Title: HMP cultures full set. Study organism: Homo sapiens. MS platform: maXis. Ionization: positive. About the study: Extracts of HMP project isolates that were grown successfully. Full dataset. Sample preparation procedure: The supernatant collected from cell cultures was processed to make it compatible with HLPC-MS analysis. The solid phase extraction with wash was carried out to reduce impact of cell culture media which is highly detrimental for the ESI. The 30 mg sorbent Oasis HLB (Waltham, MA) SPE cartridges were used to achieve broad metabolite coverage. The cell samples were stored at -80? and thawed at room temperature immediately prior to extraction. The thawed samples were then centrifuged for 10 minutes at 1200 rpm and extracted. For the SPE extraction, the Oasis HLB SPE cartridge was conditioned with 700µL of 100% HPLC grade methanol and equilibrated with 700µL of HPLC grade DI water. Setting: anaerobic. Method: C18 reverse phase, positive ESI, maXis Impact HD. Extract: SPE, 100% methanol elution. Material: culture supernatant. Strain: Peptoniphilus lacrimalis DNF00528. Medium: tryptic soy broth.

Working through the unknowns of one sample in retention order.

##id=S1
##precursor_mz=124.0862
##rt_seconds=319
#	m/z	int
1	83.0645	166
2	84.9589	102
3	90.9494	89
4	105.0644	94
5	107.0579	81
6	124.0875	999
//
Likely formula C6H9N3 ([M+H]+, ion C6H10N3+).

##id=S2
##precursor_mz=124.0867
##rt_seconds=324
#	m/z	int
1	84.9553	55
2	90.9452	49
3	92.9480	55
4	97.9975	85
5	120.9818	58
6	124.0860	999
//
Tentative composition C6H10N3+.

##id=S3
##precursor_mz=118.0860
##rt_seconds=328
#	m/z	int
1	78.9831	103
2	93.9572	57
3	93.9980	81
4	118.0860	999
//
The ion is C5H12NO2+.

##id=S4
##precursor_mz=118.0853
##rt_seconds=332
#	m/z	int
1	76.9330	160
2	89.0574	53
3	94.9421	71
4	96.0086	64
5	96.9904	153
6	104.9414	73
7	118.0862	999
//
Tentative composition C5H12NO2+. This scan alone may not settle the call.

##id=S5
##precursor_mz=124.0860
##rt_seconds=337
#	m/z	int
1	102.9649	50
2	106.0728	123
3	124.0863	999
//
Tentative composition C6H10N3+. This scan alone may not settle the call.

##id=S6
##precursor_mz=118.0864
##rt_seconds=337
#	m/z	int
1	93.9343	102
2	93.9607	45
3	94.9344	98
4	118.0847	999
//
The ion is C5H12NO2+.

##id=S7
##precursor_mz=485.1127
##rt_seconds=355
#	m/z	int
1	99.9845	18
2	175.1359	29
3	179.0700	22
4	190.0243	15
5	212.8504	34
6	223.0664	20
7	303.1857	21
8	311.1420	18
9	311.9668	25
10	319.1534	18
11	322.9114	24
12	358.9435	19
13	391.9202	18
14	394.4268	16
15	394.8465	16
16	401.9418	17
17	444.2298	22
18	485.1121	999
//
Tentative composition C23H21F3N2NaO3S+. Another ion of the same compound would help confirm this.

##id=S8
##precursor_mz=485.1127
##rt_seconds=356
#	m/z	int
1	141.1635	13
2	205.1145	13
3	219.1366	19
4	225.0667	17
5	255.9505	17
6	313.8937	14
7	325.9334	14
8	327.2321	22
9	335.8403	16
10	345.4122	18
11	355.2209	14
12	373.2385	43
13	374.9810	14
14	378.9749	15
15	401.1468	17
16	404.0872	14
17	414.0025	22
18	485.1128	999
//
The ion is C23H21F3N2NaO3S+. Another ion of the same compound would help confirm this.
